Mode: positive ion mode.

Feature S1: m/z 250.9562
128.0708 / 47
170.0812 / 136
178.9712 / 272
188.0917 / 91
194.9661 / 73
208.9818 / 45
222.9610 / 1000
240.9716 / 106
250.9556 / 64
Reads as inorganic or metal-containing ion. This scan alone may not settle the call. Elutes at 0.8 min.

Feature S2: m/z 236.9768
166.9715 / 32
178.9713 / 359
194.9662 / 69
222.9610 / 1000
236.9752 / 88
Reads as inorganic or metal-containing ion. Elutes at 0.8 min.

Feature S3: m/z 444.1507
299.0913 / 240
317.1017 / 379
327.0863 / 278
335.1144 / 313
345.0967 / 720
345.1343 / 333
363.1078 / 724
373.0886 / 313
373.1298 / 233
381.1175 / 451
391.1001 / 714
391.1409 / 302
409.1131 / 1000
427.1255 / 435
Likely formula C19H22O11 ([M+NH4]+, ion C19H26NO11+). Elutes at 0.7 min.

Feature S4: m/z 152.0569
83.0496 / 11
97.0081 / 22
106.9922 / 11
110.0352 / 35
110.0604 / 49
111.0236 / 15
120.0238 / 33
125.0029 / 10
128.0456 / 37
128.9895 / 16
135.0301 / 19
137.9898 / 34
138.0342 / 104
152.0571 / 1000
The ion is C5H6N5O+. This scan alone may not settle the call. Elutes at 0.7 min.

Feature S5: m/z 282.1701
80.0502 / 15 = C5H6N+
151.0758 / 17 = C9H11O2+ (loss of C6H13NO2)
178.0864 / 25 = C10H12NO2+ (loss of C5H12O2)
194.1177 / 23 = C11H16NO2+ (loss of C4H8O2)
218.0825 / 18
218.1169 / 20
222.1494 / 30 = C13H20NO2+ (loss of C2H4O2)
224.0923 / 19 = C11H14NO4+ (loss of C4H10)
236.1287 / 49 = C13H18NO3+ (loss of C2H6O)
264.0869 / 49
264.1238 / 31
264.1609 / 29 = C15H22NO3+ (loss of H2O)
265.1174 / 22
282.1708 / 1000 = precursor
Likely formula C15H23NO4 ([M+H]+, ion C15H24NO4+). Elutes at 0.7 min.

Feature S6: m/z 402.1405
85.0291 / 219 = C4H5O2+
257.0811 / 205 = C15H13O4+ (loss of C2H11NO6)
261.0756 / 210
275.0919 / 258 = C15H15O5+ (loss of C2H9NO5)
303.0867 / 447 = C16H15O6+ (loss of CH9NO4)
321.0973 / 629 = C16H17O7+ (loss of CH7NO3)
331.0816 / 239 = C17H15O7+ (loss of H9NO3)
331.1191 / 214
339.1077 / 294 = C16H19O8+ (loss of CH5NO2)
349.0924 / 550 = C17H17O8+ (loss of 2 H2O + NH3)
349.1294 / 272
367.1019 / 1000
367.1397 / 175
385.1114 / 404
Likely formula C17H20O10 ([M+NH4]+, ion C17H24NO10+). Elutes at 0.7 min.

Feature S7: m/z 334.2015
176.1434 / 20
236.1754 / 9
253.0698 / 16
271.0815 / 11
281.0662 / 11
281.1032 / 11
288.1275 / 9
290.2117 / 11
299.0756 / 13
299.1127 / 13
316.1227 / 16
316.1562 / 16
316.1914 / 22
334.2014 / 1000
Ion formula probably C19H28NO4+. Elutes at 0.7 min.

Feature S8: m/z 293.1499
75.0448 / 87 = C3H7O2+
83.0499 / 59 = C5H7O+
85.0290 / 150 = C4H5O2+
111.0443 / 62 = C6H7O2+ (loss of C9H14N2O2)
129.0553 / 65 = C6H9O3+ (loss of C9H12N2O)
136.0761 / 35 = C8H10NO+ (loss of C7H11NO3)
173.0968 / 38 = C12H13O+ (loss of C3H8N2O3)
189.0344 / 44
194.9665 / 116
212.9326 / 49
264.9720 / 46
275.1042 / 75
275.1397 / 100 = C15H19N2O3+ (loss of H2O)
293.1510 / 1000 = precursor
Ion formula probably C15H21N2O4+. Elutes at 0.7 min.

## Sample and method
Source given for the study: environmental samples
Instrument: Q Exactive
Preparation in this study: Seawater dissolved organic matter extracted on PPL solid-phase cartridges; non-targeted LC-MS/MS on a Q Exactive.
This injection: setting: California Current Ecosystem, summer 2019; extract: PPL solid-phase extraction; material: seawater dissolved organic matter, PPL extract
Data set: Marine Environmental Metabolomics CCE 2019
